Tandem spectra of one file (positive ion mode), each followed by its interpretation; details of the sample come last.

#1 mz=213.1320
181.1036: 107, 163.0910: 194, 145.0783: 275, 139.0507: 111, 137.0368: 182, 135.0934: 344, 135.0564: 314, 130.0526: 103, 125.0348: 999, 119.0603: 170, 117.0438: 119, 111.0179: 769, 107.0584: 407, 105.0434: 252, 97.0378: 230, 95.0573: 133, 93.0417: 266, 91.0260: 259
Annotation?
No confident formula. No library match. Observed at 4.4 min.

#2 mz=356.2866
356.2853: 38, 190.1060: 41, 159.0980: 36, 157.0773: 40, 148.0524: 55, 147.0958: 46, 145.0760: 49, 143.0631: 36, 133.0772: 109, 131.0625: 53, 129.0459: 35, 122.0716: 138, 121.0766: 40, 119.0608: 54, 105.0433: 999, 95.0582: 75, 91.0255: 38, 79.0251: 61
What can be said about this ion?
Low-mass fragments fit 122.0716 C6H8N3+, 119.0608 C7H7N2+. No confident formula. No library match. Observed at 7.4 min.

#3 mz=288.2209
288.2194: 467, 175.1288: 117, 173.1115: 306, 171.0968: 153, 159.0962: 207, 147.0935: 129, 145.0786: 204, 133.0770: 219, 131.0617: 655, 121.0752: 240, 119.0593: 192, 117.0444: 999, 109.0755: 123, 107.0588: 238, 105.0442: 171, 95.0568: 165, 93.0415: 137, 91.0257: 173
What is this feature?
No confident formula. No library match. Observed at 4.8 min.

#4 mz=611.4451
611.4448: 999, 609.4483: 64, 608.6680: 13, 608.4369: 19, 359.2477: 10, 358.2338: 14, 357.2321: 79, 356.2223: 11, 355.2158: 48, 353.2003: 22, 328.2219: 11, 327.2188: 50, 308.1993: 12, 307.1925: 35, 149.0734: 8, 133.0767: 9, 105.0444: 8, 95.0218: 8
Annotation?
Low-mass fragments fit 105.0444 C6H5N2+. No confident formula. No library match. Observed at 10.5 min.

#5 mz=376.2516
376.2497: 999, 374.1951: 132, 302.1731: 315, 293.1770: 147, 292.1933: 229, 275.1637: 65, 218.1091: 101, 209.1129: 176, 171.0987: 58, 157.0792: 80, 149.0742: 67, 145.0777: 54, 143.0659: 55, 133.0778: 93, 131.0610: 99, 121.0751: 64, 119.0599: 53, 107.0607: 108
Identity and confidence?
Low-mass fragments fit 119.0599 C7H7N2+, 107.0607 C6H7N2+. No confident formula. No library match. Observed at 4.1 min.

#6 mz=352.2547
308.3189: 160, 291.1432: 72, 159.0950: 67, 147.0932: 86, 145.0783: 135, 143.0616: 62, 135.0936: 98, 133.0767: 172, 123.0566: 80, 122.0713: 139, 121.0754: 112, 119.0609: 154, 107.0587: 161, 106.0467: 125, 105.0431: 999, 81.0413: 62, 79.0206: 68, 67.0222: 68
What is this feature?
Low-mass fragments fit 122.0713 C6H8N3+, 119.0609 C7H7N2+. No confident formula. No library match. Observed at 6.5 min.

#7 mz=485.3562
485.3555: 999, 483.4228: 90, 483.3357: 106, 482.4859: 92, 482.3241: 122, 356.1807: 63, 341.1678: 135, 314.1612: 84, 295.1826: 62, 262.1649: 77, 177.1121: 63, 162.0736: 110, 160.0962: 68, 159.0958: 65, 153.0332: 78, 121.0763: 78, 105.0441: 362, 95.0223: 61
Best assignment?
Low-mass fragments fit 121.0763 C7H9N2+. No confident formula. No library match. Observed at 7.7 min.

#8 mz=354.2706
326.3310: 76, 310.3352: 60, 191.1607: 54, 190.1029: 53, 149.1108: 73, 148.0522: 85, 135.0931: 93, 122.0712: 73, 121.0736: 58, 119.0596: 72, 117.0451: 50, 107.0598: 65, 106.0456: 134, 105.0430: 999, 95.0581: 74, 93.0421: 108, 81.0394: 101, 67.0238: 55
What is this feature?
Low-mass fragments fit 122.0712 C6H8N3+, 107.0598 C6H7N2+. No confident formula. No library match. Observed at 6.9 min.

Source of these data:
Organism: Sarcophyton glaucum
MS platform: maXis
This injection: genotype: clade F; extract: dichloromethane-methanol (1:1); latitude and longitude as deposited: 7.21 N, 134.38 E; material: soft coral tissue, dried; method: C18 reverse phase, ESI positive, maXis
Data set: Sarcophyton coral samples from Palau
Repository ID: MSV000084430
